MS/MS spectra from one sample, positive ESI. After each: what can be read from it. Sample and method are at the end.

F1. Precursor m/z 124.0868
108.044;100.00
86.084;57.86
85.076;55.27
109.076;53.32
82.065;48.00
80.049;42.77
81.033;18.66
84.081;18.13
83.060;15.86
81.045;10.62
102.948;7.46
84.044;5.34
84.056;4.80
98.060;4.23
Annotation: Ion formula C6H10N3+; adduct and structure open. tR 731 s.

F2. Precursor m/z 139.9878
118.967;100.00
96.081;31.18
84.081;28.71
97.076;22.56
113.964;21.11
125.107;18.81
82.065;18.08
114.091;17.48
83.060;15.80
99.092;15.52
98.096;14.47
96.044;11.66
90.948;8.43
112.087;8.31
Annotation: No formula scored well. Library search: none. tR 731 s.

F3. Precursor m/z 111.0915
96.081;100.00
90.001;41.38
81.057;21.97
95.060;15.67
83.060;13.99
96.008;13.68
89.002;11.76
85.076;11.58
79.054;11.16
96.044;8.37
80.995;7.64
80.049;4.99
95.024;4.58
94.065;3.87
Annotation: Ion formula C6H11N2+; adduct and structure open. tR 731 s.

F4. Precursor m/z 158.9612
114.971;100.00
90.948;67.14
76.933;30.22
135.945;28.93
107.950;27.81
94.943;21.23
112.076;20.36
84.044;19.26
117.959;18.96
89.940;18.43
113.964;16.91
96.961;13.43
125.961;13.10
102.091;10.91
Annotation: Likely iron adduct ion: FeC3H5NO3+. (p = 0.96). tR 732 s.

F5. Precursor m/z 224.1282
93.070;100.00 <C7H9+>
165.055;59.38 <C9H9O3+ (loss of C3H9N)>
155.975;54.83
121.065;42.63 <C8H9O+>
137.964;40.33
224.128;38.84 <C12H18NO3+ precursor>
177.956;36.52
79.054;27.05 <C6H7+>
114.948;23.23
159.946;20.98
132.959;20.97
91.054;11.19 <C7H7+>
156.982;8.91
109.969;5.15
Annotation: Best ion formula, uncertain: C12H18NO3+. (p = 0.82). tR 733 s.

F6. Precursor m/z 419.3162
149.023;100.00 <C8H5O3+>
85.101;69.14 <C6H13+>
293.175;15.93 <C17H25O4+>
167.034;15.56 <C8H7O4+>
127.148;9.23 <C9H19+>
275.164;5.08 <C17H23O3+>
419.315;3.87 <C26H43O4+ precursor>
171.840;2.98
259.890;2.86
103.992;2.65
Annotation: [M+H]+ of C26H42O4; probably Diisononyl phthalate, CC(C)CCCCCCOC(=O)c1ccccc1C(=O)OCCCCCCC(C)C or a near isomer. Likely class: Benzene and substituted derivatives. (p = 0.85). tR 734 s.
Structure candidates for C26H42O4 [M+H]+, most likely first: Diisononyl phthalate, CC(C)CCCCCCOC(=O)c1ccccc1C(=O)OCCCCCCC(C)C, p=0.37 | Bis(3,5,5-trimethylhexyl) phthalate, CC(CCOC(=O)c1ccccc1C(=O)OCCC(C)CC(C)(C)C)CC(C)(C)C, p=0.08 | something else, p=0.55

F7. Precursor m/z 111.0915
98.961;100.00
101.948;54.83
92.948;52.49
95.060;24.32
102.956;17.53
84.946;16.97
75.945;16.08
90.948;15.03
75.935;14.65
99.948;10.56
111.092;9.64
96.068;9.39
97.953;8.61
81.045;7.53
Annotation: Best ion formula, uncertain: C6H11N2+. Some main peaks are unassigned, so the spectrum may be mixed. tR 735 s.

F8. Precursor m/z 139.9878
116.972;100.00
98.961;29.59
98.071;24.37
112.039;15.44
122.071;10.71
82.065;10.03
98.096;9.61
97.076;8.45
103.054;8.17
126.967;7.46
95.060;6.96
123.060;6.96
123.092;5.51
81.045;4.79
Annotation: No formula scored well. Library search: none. tR 736 s.

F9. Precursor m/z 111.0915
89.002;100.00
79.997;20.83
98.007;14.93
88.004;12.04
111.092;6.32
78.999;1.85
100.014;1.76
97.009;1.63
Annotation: Ion formula C6H11N2+; adduct and structure open. A better scan would help confirm this. Some main peaks are unassigned, so the spectrum may be mixed. tR 736 s.

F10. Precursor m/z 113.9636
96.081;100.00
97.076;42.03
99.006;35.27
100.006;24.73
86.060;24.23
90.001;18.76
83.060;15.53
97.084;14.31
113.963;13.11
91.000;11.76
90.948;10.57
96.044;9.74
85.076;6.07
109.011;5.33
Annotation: No formula scored well. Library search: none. tR 736 s.

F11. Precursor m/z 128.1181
111.092;100.00 <C6H11N2+ (loss of NH3)>
82.065;46.04 <C5H8N+ (loss of CH6N2)>
100.076;37.08
128.118;31.71 <C6H14N3+ precursor>
85.076;10.49 <C4H9N2+ (loss of C2H5N)>
86.060;9.12
110.060;5.16
110.032;3.73
111.055;3.28
86.096;1.80
84.081;1.75
94.065;1.66
111.044;1.61
79.021;1.50
Annotation: C6H14N3+; most likely C6H13N3 as [M+H]+. No structure assigned. (p = 0.89). tR 738 s.

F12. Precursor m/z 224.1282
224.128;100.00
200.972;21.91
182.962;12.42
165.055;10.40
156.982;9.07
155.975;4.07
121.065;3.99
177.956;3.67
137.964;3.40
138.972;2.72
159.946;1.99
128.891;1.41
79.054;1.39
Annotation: Best ion formula, uncertain: C12H18NO3+. A better scan would help confirm this. tR 739 s.

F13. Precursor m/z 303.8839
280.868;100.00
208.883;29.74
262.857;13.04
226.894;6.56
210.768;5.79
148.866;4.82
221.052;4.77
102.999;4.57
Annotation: Reads as inorganic or metal-containing ion. (p = 0.65). tR 740 s.

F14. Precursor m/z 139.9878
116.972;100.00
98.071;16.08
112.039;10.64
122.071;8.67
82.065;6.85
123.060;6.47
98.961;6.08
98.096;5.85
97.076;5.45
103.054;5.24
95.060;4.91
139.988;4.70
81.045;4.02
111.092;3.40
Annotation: No formula scored well. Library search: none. tR 740 s.

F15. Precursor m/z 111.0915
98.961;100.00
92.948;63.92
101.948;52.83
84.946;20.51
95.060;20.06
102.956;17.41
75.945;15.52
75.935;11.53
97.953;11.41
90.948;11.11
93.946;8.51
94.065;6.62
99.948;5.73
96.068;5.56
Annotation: Best ion formula, uncertain: C6H11N2+. Some main peaks are unassigned, so the spectrum may be mixed. tR 740 s.

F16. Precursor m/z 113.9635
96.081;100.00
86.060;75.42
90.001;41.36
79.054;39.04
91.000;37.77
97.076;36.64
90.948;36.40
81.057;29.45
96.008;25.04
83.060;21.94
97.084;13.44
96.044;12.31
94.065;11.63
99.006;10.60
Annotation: No formula scored well. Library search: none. tR 741 s.

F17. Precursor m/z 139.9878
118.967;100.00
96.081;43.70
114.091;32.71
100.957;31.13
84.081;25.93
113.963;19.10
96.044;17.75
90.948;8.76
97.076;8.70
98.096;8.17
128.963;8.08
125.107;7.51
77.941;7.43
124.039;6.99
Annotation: No formula scored well. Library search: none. tR 741 s.

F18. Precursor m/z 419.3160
149.023;100.00 <C8H5O3+>
85.101;66.89 <C6H13+>
293.175;10.92 <C17H25O4+>
127.148;10.55 <C9H19+>
167.034;9.72 <C8H7O4+>
262.328;3.11
Annotation: C26H43O4+; most likely C26H42O4 as [M+H]+. No structure assigned. Likely class: Benzene and substituted derivatives. (p = 0.99). tR 742 s.
Structure candidates for C26H42O4 [M+H]+, most likely first: Diisononyl phthalate, CC(C)CCCCCCOC(=O)c1ccccc1C(=O)OCCCCCCC(C)C, p=0.30 | Bis(3,5,5-trimethylhexyl) phthalate, CC(CCOC(=O)c1ccccc1C(=O)OCCC(C)CC(C)(C)C)CC(C)(C)C, p=0.06 | Dinonyl phthalate, CCCCCCCCCOC(=O)c1ccccc1C(=O)OCCCCCCCCC, p=0.05 | something else, p=0.59

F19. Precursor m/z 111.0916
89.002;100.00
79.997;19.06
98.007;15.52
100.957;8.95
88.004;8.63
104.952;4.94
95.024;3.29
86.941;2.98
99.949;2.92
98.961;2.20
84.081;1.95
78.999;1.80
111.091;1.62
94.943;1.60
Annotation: Ion formula C6H11N2+; adduct and structure open. A better scan would help confirm this. Some main peaks are unassigned, so the spectrum may be mixed. tR 742 s.

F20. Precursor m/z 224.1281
93.070;100.00 <C7H9+>
155.975;74.51
165.055;60.69 <C9H9O3+ (loss of C3H9N)>
121.065;43.90 <C8H9O+>
177.956;40.31
79.054;32.10 <C6H7+>
224.128;27.05 <C12H18NO3+ precursor>
132.959;25.83
137.964;25.73
114.948;16.38
159.946;10.44
156.983;10.39
119.049;9.02 <C8H7O+>
91.054;6.97 <C7H7+>
Annotation: Best ion formula, uncertain: C12H18NO3+. (p = 0.82). tR 743 s.

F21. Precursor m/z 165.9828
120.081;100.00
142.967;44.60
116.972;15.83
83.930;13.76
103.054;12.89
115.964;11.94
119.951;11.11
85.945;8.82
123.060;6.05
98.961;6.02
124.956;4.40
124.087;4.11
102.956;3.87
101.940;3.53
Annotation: Likely chromium adduct ion: CrC4H6N2O2+. (p = 0.56). tR 744 s.

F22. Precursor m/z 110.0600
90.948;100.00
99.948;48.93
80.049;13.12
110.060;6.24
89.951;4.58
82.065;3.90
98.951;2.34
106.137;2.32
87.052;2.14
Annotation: C6H8NO+; most likely C6H7NO as [M+H]+. No structure assigned. Some main peaks are unassigned, so the spectrum may be mixed. tR 745 s.

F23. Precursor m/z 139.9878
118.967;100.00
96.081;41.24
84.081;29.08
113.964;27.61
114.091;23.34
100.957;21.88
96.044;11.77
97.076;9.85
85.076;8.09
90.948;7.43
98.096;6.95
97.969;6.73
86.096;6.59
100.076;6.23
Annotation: No formula scored well. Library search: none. tR 746 s.

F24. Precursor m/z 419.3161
149.023;100.00 <C8H5O3+>
85.101;78.27 <C6H13+>
167.034;17.26 <C8H7O4+>
293.175;14.95 <C17H25O4+>
127.148;10.23 <C9H19+>
207.941;3.63
275.165;3.57
142.051;3.41
292.027;3.24
276.799;3.16
80.999;3.12
Annotation: [M+H]+ of C26H42O4; probably Diisononyl phthalate, CC(C)CCCCCCOC(=O)c1ccccc1C(=O)OCCCCCCC(C)C or a near isomer. Likely class: Benzene and substituted derivatives. (p = 0.84). tR 746 s.
Structure candidates for C26H42O4 [M+H]+, most likely first: Diisononyl phthalate, CC(C)CCCCCCOC(=O)c1ccccc1C(=O)OCCCCCCC(C)C, p=0.36 | Bis(3,5,5-trimethylhexyl) phthalate, CC(CCOC(=O)c1ccccc1C(=O)OCCC(C)CC(C)(C)C)CC(C)(C)C, p=0.08 | something else, p=0.56

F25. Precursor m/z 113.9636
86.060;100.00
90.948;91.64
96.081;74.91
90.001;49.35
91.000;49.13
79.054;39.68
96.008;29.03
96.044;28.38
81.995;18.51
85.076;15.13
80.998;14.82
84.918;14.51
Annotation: No formula scored well. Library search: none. tR 746 s.

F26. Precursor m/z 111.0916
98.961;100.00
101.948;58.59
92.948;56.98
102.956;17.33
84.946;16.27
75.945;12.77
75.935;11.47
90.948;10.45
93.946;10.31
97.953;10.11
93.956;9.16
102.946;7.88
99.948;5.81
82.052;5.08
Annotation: Best ion formula, uncertain: C6H11N2+. Some main peaks are unassigned, so the spectrum may be mixed. tR 747 s.

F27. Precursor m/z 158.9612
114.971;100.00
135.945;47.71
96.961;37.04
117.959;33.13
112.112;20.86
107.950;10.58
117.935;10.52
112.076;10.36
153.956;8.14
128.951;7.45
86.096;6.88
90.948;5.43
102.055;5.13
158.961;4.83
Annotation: Reads as inorganic or metal-containing ion. (p = 0.80). tR 747 s.

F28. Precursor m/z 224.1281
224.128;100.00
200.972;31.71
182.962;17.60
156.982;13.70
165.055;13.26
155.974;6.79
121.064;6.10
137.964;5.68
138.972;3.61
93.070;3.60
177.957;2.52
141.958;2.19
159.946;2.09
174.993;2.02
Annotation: Best ion formula, uncertain: C12H18NO3+. tR 747 s.

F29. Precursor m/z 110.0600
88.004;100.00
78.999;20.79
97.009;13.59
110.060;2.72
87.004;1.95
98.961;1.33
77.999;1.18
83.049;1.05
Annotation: Best ion formula, uncertain: C6H8NO+. Some main peaks are unassigned, so the spectrum may be mixed. tR 748 s.

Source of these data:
Instrument: Orbitrap Fusion
Run type: standard
Method: positive mode, Orbitrap Fusion
Material: globomycin standard
Project: Globomycin standard mass spectrums positive and negative mode MS and MS/MS
